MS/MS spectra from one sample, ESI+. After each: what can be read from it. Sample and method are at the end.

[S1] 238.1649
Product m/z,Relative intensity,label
83.0495,13,C5H7O+
111.0442,17,C6H7O2+
129.0548,100,C6H9O3+
146.0962,13,
152.0571,30,
164.0703,10,
171.0655,14,
189.0750,12,
192.1018,15,
220.1337,15,
Result: Tentative composition C10H24NO5+. It comes off at 1.6 min.

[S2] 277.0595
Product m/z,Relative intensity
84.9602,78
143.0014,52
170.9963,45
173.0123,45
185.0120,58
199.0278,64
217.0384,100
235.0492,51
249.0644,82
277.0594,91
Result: Likely calcium adduct ion: CaC9H17O7+. It comes off at 1.6 min.

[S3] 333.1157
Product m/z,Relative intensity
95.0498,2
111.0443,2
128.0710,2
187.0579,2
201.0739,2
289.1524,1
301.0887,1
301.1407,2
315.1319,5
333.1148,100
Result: Tentative composition C12H22NaO9+. A better scan would help confirm this. It comes off at 1.9 min.

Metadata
Source given for the study: environmental samples
Acquired on: Q Exactive
Sample metadata: material: seawater dissolved organic matter; setting: California Current Ecosystem, open ocean; extract: solid-phase extraction, PPL cartridge
Data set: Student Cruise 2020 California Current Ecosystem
